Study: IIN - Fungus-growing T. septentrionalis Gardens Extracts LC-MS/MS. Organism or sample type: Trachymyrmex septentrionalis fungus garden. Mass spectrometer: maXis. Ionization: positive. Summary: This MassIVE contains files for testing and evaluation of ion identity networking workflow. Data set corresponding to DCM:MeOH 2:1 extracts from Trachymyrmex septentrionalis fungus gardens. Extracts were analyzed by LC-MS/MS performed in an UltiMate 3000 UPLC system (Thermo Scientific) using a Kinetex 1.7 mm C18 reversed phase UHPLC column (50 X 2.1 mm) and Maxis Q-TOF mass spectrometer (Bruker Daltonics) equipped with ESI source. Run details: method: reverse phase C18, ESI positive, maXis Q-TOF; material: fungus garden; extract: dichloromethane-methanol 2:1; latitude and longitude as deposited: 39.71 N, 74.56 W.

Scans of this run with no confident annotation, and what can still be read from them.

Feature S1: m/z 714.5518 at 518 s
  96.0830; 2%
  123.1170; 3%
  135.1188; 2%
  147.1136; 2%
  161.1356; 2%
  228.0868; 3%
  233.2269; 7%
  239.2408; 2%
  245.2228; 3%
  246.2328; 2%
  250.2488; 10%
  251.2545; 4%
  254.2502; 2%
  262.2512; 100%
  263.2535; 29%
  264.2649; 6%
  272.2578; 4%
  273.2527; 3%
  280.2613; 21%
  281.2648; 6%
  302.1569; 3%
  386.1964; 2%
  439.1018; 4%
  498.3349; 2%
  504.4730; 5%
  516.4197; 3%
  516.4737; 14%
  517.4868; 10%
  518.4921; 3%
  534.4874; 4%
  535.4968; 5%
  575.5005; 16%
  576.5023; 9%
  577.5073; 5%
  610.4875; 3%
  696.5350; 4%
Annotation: Tentatively the lipid HexCer 34:2;O3 (C40H75NO9, [M+H]+).
Peak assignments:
  m/z 233.2269 C17H29+
  m/z 262.2512 C18H32N+
  m/z 272.2578 C16H34NO2+
  m/z 280.2613 C18H34NO+
  m/z 504.4730 C33H62NO2+
  m/z 534.4874 C34H64NO3+
  m/z 575.5005 C37H67O4+
  m/z 576.5023 C36H66NO4+
  m/z 696.5350 C40H74NO8+ (H2O lost)

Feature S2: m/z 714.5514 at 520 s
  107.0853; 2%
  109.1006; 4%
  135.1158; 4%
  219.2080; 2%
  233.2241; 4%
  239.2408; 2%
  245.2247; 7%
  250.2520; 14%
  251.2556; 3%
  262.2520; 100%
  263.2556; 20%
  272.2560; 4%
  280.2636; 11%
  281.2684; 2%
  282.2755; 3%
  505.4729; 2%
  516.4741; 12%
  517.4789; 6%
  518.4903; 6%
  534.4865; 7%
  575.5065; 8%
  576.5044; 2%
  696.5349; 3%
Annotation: Tentatively the lipid HexCer 34:2;O3 (C40H75NO9, [M+H]+).
Peak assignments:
  m/z 109.1006 C8H13+
  m/z 135.1158 C10H15+
  m/z 245.2247 C18H29+
  m/z 250.2520 C17H32N+
  m/z 262.2520 C18H32N+
  m/z 272.2560 C16H34NO2+
  m/z 280.2636 C18H34NO+
  m/z 518.4903 C34H64NO2+
  m/z 534.4865 C34H64NO3+
  m/z 575.5065 C37H67O4+

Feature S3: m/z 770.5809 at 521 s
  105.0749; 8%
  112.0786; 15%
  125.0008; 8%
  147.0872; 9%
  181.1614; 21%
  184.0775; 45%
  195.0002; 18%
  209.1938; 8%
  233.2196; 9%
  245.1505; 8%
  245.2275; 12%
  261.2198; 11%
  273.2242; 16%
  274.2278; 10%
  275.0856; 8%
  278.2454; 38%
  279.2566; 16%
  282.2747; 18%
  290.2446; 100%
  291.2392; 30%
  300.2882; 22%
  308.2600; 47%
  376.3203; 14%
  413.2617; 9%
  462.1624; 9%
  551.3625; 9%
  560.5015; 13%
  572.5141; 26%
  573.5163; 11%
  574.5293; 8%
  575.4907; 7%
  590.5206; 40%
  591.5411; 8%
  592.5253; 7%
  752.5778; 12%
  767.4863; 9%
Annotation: Tentatively the lipid HexCer 37:3;O4 (C43H79NO10, [M+H]+).
Peak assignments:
  m/z 245.2275 C18H29+
  m/z 261.2198 C18H29O+
  m/z 278.2454 C18H32NO+
  m/z 300.2882 C18H38NO2+
  m/z 308.2600 C19H34NO2+
  m/z 376.3203 C24H42NO2+
  m/z 560.5015 C36H66NO3+

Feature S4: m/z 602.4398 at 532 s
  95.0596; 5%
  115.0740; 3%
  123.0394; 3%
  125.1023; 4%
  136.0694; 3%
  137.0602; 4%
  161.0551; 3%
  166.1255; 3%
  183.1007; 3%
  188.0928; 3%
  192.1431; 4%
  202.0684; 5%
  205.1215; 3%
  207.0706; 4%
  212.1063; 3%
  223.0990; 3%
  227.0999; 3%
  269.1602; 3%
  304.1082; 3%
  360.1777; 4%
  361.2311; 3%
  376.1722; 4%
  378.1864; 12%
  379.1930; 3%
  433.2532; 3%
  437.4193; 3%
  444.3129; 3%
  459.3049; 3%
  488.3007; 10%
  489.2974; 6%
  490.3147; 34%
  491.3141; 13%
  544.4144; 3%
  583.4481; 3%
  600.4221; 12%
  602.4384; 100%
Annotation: Ion formula probably C34H61NNaO6+.
Peak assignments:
  m/z 115.0740 C6H11O2+
  m/z 137.0602 C8H9O2+
  m/z 183.1007 C10H15O3+
  m/z 188.0928 C8H14NO4+
  m/z 202.0684 C6H13NNaO5+
  m/z 212.1063 C14H14NO+
  m/z 360.1777 C18H27NNaO5+
  m/z 376.1722 C18H27NNaO6+
  m/z 378.1864 C18H29NNaO6+
  m/z 433.2532 C23H38NaO6+
  m/z 459.3049 C26H44NaO5+
  m/z 488.3007 C26H43NNaO6+
  m/z 490.3147 C26H45NNaO6+
  m/z 602.4384 precursor

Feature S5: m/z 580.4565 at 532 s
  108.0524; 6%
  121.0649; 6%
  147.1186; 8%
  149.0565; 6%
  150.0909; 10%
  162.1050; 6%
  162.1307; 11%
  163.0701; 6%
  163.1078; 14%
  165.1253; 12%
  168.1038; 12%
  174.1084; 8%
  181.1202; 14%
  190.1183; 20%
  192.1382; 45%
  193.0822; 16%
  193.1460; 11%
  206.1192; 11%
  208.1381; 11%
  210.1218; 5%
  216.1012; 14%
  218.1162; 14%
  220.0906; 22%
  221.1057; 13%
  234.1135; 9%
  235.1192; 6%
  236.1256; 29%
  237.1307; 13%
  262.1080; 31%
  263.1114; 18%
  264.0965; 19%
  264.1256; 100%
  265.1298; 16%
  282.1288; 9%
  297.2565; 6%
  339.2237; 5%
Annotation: Ion formula probably C34H62NO6+. Another ion of the same compound would help confirm this.

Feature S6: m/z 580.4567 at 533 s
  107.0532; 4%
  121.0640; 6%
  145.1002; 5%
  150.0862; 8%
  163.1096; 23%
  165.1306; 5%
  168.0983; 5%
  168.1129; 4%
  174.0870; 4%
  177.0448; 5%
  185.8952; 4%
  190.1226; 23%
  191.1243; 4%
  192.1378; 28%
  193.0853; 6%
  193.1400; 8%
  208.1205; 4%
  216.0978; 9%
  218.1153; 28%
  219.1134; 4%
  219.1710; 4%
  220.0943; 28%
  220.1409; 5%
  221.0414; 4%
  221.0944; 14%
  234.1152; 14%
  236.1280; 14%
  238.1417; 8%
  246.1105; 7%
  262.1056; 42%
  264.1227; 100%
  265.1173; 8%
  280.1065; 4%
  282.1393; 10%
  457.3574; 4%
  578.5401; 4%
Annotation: Ion formula probably C34H62NO6+. Another ion of the same compound would help confirm this.
Peak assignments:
  m/z 121.0640 C8H9O+
  m/z 145.1002 C11H13+
  m/z 190.1226 C12H16NO+
  m/z 192.1378 C12H18NO+
  m/z 193.0853 C11H13O3+
  m/z 221.0944 C16H13O+
  m/z 236.1280 C13H18NO3+
  m/z 238.1417 C13H20NO3+
  m/z 246.1105 C14H16NO3+
  m/z 262.1056 C14H16NO4+
  m/z 264.1227 C14H18NO4+

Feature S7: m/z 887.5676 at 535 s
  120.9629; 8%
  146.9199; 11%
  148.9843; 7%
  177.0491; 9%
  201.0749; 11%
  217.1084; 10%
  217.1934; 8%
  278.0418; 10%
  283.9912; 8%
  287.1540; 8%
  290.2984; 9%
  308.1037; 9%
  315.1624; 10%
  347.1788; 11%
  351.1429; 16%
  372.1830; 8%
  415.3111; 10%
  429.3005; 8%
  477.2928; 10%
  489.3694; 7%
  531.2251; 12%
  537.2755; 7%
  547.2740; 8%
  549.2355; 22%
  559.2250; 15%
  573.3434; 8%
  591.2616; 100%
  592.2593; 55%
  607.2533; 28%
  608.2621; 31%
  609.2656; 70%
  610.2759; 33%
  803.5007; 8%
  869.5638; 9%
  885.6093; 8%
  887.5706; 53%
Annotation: Ion formula probably C55H75N4O6+.
Peak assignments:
  m/z 177.0491 C5H9N2O5+
  m/z 201.0749 C9H13O5+
  m/z 217.1934 C16H25+
  m/z 278.0418 C11H8N3O6+
  m/z 287.1540 C20H19N2+
  m/z 308.1037 C17H14N3O3+
  m/z 315.1624 C20H19N4+
  m/z 347.1788 C27H23+
  m/z 351.1429 C19H19N4O3+
  m/z 415.3111 C29H39N2+
  m/z 547.2740 C34H35N4O3+
  m/z 549.2355 C34H33N2O5+
  m/z 559.2250 C35H31N2O5+
  m/z 591.2616 C35H35N4O5+
  m/z 607.2533 C35H35N4O6+
  m/z 609.2656 C35H37N4O6+
  m/z 803.5007 C51H67N2O6+ (C4H8N2 lost)
  m/z 869.5638 C55H73N4O5+ (H2O lost)
  m/z 887.5706 precursor
Ranked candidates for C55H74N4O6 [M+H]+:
  0.13 Bacteriochlorophyll B, CC=C1c2cc3[nH]c4c(c3C)C(=O)C(C(=O)OC)c4c3nc(cc4[nH]c(cc(n2)C1C)c(C(C)=O)c4C)C(C)C3CCC(=O)OCC=C(C)CCCC(C)CCCC(C)CCCC(C)C
  0.08 C=Cc1c2[nH]c(c1C)C=C1NC(=C3c4[nH]c(c(C)c4C(=O)C3C(=O)OC)C=c3[nH]c(c(C=O)c3CC)=C2)C(CCC(=O)OCC=C(C)CCCC(C)CCCC(C)CCCC(C)C)C1C
  0.79 other

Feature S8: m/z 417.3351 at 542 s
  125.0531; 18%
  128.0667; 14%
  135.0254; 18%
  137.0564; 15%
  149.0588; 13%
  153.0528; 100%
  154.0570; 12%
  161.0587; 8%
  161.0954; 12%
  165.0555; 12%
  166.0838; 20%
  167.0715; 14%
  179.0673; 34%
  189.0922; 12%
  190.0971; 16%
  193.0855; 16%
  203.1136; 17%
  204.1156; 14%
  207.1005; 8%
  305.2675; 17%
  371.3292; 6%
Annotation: Ion formula probably C27H45O3+. Much of the strong signal is not assigned to this ion.
